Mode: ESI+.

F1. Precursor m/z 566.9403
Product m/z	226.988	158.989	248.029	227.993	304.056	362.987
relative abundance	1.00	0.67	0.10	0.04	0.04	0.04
Reads as inorganic or metal-containing ion. This scan alone may not settle the call. RT = 14.1 min

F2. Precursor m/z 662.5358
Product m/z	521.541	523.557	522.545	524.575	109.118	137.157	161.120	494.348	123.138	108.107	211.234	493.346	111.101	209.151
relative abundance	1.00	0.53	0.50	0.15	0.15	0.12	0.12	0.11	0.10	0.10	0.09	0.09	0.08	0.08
Reads as inorganic or metal-containing ion. This scan alone may not settle the call. RT = 19.0 min

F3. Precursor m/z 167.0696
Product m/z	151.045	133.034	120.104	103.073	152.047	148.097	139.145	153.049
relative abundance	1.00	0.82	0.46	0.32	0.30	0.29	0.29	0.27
Best ion formula, uncertain: C9H11O3+. This scan alone may not settle the call. Some main peaks are unassigned, so the spectrum may be mixed. RT = 18.5 min

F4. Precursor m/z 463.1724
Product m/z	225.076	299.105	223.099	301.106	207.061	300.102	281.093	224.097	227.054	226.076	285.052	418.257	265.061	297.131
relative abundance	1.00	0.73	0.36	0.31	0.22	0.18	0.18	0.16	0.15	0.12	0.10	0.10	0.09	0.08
Candidate ion formulas, none certain: C22H27N2O9+ 0.13. RT = 11.7 min

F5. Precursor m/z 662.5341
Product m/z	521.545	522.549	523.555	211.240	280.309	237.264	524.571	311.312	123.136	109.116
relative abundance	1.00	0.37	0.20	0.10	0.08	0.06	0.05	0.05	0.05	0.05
Reads as inorganic or metal-containing ion. RT = 19.3 min

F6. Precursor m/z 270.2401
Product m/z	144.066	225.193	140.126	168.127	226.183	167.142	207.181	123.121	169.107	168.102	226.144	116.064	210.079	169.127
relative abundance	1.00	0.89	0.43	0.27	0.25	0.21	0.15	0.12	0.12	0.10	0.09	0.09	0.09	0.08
Best ion formula, uncertain: C16H32NO2+. This scan alone may not settle the call. Some main peaks are unassigned, so the spectrum may be mixed. RT = 12.4 min

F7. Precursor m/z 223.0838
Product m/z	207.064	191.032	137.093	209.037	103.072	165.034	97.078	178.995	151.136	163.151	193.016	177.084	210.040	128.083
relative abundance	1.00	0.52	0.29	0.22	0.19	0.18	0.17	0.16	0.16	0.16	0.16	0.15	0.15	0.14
By mass alone: 97.078 C5H9N2+. Candidate ion formulas, none certain: C9H11N4O3+ 0.19. RT = 10.2 min

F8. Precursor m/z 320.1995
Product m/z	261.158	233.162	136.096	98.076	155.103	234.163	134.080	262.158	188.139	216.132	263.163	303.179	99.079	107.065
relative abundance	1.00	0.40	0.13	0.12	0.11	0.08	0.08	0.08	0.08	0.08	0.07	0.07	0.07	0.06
By mass alone: 136.096 C5H14NO3+, 134.080 C5H12NO3+. Candidate ion formulas, none certain: C15H31NO4P+ 0.36. RT = 6.1 min

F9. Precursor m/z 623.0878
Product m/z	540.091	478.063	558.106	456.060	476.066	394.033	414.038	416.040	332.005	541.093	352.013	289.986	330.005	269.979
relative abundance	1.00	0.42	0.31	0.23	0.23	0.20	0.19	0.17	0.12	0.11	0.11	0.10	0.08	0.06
Candidate ion formulas, none certain: C18H29N2O18P2+ 0.14. RT = 14.4 min

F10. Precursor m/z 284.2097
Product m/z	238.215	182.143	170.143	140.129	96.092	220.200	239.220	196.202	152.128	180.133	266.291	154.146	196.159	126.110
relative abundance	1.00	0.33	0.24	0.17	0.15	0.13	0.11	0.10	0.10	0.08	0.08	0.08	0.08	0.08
Unknown. RT = 10.6 min

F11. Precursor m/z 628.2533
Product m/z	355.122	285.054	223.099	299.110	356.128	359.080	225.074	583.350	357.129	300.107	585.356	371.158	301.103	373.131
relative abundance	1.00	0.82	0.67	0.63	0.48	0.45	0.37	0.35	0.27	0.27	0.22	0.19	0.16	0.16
Reads as siloxane background ion. This scan alone may not settle the call. RT = 12.3 min

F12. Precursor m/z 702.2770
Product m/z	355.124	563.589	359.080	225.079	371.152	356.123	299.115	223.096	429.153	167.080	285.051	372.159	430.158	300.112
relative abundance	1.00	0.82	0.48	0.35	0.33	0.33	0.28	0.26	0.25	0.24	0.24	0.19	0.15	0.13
Reads as siloxane background ion. This scan alone may not settle the call. RT = 11.9 min

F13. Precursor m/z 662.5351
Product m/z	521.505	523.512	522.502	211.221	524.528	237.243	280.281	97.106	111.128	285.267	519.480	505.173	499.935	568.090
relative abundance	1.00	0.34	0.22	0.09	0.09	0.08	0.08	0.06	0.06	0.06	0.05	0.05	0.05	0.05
Candidate ion formulas, none certain: C40H72NO6+ 0.23. RT = 20.5 min

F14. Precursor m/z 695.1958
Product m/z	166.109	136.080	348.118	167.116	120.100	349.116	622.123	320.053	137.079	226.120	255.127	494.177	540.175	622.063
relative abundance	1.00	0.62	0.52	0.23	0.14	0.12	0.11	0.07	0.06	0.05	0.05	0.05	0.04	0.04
Unassigned. RT = 7.3 min

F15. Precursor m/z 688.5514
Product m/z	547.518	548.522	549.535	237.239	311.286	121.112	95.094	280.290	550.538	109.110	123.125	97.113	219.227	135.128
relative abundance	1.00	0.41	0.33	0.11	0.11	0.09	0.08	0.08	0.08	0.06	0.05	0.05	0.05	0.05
Reads as inorganic or metal-containing ion. RT = 20.4 min

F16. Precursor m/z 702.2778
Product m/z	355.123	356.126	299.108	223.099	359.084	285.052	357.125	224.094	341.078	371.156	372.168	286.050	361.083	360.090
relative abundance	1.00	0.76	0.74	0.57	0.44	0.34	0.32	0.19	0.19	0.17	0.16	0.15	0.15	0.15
Candidate ion formulas, none certain: C35H44NO14+ 0.13. RT = 12.8 min

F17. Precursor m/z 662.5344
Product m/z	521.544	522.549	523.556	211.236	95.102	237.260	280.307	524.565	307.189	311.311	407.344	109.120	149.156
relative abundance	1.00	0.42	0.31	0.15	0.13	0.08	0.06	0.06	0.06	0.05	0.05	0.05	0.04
Reads as inorganic or metal-containing ion. RT = 19.1 min

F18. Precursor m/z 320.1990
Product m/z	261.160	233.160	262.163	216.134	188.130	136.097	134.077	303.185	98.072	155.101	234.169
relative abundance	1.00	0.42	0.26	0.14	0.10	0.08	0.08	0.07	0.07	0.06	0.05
Candidate ion formulas, none certain: C15H31NO4P+ 0.36. RT = 6.2 min

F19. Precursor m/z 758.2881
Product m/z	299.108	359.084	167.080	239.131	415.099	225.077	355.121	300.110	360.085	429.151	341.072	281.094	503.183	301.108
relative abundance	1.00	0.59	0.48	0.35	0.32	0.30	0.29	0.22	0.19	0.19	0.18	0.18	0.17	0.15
Candidate ion formulas, none certain: C34H48NO18+ 0.36. RT = 13.4 min

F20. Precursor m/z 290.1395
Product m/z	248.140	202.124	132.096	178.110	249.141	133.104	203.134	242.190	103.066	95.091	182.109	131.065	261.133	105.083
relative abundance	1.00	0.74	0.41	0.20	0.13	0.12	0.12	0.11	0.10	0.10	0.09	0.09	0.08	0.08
label	-	C13H16NO+ (loss of C3H4O3)	-	-	-	-	-	-	-	-	-	-	-	-
Best ion formula, uncertain: C16H20NO4+. RT = 10.9 min

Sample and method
Organism listed for the study: Colostethus panamansis
Instrument: maXis
Extract: ethyl acetate
Setting: dorsal skin
Medium: R2A broth
Title: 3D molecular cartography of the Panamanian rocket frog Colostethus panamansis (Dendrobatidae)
